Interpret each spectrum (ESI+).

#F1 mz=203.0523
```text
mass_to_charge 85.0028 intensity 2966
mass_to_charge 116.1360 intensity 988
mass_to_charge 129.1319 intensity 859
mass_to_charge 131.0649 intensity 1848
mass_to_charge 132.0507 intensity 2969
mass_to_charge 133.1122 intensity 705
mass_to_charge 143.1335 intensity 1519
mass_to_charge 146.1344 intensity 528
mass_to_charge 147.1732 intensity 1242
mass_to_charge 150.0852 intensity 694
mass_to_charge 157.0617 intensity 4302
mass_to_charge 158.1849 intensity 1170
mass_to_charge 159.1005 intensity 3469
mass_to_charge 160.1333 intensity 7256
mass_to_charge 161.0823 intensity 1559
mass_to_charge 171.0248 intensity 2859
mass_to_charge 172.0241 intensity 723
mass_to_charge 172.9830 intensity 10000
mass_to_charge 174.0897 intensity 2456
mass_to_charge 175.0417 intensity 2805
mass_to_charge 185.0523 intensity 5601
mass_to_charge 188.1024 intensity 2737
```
Tentative composition C7H8N4NaO2+. Another ion of the same compound would help confirm this. Some main peaks are unassigned, so the spectrum may be mixed. Observed at 553 s.

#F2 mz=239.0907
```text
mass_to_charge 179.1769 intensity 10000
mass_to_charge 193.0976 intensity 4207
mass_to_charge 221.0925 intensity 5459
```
The ion is C12H15O5+. This scan alone may not settle the call. Some main peaks are unassigned, so the spectrum may be mixed. Observed at 617 s.

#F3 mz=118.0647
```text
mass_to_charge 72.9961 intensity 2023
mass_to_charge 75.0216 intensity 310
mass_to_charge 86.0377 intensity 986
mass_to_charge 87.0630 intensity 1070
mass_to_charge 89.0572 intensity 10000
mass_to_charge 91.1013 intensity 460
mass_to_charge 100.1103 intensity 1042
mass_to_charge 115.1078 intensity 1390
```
Tentative composition C8H8N+. This scan alone may not settle the call. Some main peaks are unassigned, so the spectrum may be mixed. Observed at 541 s.

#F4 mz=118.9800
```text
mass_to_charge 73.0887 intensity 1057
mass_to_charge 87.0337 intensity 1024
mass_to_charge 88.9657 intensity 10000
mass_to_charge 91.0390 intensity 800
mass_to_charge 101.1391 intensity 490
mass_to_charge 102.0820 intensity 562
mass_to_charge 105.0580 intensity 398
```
Reads as inorganic or metal-containing ion. This scan alone may not settle the call. (p = 0.78). Observed at 556 s.

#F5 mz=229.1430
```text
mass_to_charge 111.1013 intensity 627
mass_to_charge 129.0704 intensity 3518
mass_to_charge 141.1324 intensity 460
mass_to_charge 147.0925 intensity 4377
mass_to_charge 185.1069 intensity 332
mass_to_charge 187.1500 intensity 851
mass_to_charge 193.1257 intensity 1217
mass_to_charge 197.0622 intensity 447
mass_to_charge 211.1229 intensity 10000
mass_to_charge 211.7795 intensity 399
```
Tentative composition C12H21O4+. This scan alone may not settle the call. Some main peaks are unassigned, so the spectrum may be mixed. Observed at 557 s.

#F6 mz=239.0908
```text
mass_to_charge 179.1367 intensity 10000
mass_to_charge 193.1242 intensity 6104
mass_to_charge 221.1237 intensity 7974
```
Tentative composition C12H15O5+. This scan alone may not settle the call. Some main peaks are unassigned, so the spectrum may be mixed. Observed at 618 s.

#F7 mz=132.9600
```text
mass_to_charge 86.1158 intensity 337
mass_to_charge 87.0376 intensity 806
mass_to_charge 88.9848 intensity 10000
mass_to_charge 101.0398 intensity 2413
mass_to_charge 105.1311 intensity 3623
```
Reads as inorganic or metal-containing ion. This scan alone may not settle the call. (p = 0.78). Observed at 606 s.

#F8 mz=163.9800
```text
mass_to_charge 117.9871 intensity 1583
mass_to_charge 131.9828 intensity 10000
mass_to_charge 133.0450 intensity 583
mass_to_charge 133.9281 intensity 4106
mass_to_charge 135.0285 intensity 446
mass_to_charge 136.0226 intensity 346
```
Reads as inorganic or metal-containing ion. This scan alone may not settle the call. (p = 0.78). Observed at 579 s.

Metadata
Organism: Homo sapiens
Instrument: LTQ Orbitrap Velos (Thermo Scientific)
Preparation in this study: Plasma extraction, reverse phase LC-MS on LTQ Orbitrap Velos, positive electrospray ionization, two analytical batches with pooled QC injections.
Study design: Untargeted metabolomics of maternal plasma to study metabolic changes across the three trimesters of pregnancy. Runs are individual plasma samples and pooled QC injections acquired in two batches in positive mode.
Sample metadata: material: maternal plasma
Project: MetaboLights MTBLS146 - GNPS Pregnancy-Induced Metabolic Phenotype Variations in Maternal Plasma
Keywords: Homo sapiens
MassIVE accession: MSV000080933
